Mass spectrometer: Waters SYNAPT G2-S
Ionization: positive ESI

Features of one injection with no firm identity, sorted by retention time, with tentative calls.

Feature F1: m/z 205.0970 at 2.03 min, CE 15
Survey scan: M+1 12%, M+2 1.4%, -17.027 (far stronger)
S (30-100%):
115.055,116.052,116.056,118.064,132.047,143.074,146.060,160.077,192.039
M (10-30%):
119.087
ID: Tentatively Tryptophan, NC(Cc1c[nH]c2ccccc12)C(=O)O (C11H12N2O2, [M+H]+). Much of the strong signal is not assigned to this ion.

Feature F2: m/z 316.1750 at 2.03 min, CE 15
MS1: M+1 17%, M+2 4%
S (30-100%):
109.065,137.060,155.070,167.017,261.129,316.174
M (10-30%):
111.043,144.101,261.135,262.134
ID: The ion is C15H26NO6+. This scan alone may not settle the call.
Peak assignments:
  m/z 109.065 C7H9O+
  m/z 111.043 C6H7O2+
  m/z 137.060 C8H9O2+
  m/z 144.101 C7H14NO2+
  m/z 155.070 C8H11O3+
  m/z 261.135 C12H21O6+ loss of C3H5N
  m/z 316.174 precursor

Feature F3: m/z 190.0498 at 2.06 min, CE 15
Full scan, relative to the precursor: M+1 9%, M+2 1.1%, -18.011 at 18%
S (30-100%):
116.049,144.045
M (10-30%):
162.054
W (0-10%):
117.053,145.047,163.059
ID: Likely Kynurenic acid, O=C(O)c1cc(=O)c2ccccc2[nH]1 (C10H7NO3, [M+H]+).
Peak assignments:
  m/z 116.049 C8H6N+ loss of C2H2O3
  m/z 144.045 C9H6NO+ loss of CH2O2
  m/z 162.054 C9H8NO2+ loss of CO
Possible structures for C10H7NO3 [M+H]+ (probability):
  Kynurenic acid, O=C(O)c1cc(=O)c2ccccc2[nH]1 89%
  something else 11%

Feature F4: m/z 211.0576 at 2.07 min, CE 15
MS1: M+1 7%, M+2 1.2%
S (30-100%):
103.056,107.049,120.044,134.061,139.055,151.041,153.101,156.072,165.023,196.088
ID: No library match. No formula scored well.

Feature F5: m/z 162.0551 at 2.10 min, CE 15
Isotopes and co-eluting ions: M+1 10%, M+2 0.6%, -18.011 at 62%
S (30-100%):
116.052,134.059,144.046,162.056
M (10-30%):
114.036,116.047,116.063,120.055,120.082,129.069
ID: Tentative composition C9H8NO2+. Possibly formed in the source.

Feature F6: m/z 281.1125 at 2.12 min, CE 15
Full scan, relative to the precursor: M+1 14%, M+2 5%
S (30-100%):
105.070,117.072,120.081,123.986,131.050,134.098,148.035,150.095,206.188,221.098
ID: Tentative composition C13H17N2O5+. This scan alone may not settle the call. Much of the strong signal is not assigned to this ion.

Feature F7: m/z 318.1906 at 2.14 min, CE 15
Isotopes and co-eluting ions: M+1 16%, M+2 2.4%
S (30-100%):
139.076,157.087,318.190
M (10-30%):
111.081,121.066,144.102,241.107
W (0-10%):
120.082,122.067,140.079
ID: Likely the lipid CAR 8:1;O2 (C15H27NO6, [M+H]+).
Peak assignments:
  m/z 111.081 C7H11O+
  m/z 120.082 C8H10N+
  m/z 121.066 C8H9O+
  m/z 139.076 C8H11O2+
  m/z 144.102 C7H14NO2+
  m/z 157.087 C8H13O3+
  m/z 241.107 C12H17O5+ loss of C3H11NO
  m/z 318.190 precursor

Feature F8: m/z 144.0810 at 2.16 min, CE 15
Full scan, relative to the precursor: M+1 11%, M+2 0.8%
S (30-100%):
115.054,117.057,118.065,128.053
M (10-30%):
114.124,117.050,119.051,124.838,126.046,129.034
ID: The ion is C10H10N+. This scan alone may not settle the call.
Peak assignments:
  m/z 115.054 C9H7+ loss of CH3N
  m/z 118.065 C8H8N+ loss of C2H2

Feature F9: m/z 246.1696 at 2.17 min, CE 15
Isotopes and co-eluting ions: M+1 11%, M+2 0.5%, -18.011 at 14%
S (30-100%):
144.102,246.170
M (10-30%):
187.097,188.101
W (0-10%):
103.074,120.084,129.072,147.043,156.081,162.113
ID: Tentative composition C12H24NO4+.
Peak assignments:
  m/z 103.074 C5H11O2+
  m/z 144.102 C7H14NO2+
  m/z 162.113 C7H16NO3+ loss of C5H8O
  m/z 187.097 C9H15O4+ loss of C3H9N
  m/z 246.170 precursor

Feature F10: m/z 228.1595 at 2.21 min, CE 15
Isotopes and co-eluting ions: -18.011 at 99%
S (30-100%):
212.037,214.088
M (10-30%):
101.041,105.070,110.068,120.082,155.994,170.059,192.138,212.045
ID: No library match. No formula scored well. Losses from the precursor: 2 H2O to 192.138.

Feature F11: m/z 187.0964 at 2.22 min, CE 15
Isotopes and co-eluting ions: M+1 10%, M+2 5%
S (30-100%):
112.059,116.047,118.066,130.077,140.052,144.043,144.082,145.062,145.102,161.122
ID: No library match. No formula scored well. Low-mass fragments fit 118.066 C8H8N+.

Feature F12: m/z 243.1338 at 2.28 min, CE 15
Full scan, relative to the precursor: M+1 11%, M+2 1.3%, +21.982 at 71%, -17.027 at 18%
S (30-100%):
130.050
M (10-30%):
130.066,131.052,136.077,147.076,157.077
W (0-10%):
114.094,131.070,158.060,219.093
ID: C11H19N2O4+; most likely C11H18N2O4 as [M+H]+. No structure assigned.
Peak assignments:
  m/z 130.050 C5H8NO3+
  m/z 130.066 C9H8N+
  m/z 147.076 C5H11N2O3+ loss of C6H8O
  m/z 157.077 C10H9N2+ loss of CH10O4
  m/z 158.060 C10H8NO+ loss of CH11NO3
Possible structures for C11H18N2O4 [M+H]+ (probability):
  C=CCCCC(=O)NC(CCC(N)=O)C(=O)O (in silico) 16%
  something else 84%

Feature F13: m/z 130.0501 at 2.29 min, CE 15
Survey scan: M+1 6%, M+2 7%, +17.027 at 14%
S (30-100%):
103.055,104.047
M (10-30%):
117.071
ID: Tentative composition C5H8NO3+. This scan alone may not settle the call.

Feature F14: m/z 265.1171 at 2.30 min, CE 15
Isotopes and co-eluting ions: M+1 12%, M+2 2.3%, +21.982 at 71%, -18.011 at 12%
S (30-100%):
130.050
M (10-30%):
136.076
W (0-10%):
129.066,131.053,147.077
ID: C11H18N2NaO4+; most likely C11H18N2O4 as [M+Na]+. No structure assigned. This ion alone may not settle the call.
Peak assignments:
  m/z 129.066 C5H9N2O2+
  m/z 130.050 C5H8NO3+
  m/z 136.076 C8H10NO+

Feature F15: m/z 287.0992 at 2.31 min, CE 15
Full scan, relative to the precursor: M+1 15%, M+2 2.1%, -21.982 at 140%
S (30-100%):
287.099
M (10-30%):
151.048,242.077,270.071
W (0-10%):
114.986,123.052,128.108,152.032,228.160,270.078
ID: Tentative composition C13H16N2NaO4+.
Peak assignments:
  m/z 123.052 C4H8N2NaO+
  m/z 128.108 C7H14NO+
  m/z 151.048 C5H8N2NaO2+
  m/z 152.032 C5H7NNaO3+
  m/z 242.077 C12H13NNaO3+ loss of CH3NO
  m/z 287.099 precursor
Possible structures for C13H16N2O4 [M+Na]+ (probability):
  Phenylacetylglutamine, NC(=O)CCC(NC(=O)Cc1ccccc1)C(=O)O 25%
  something else 75%
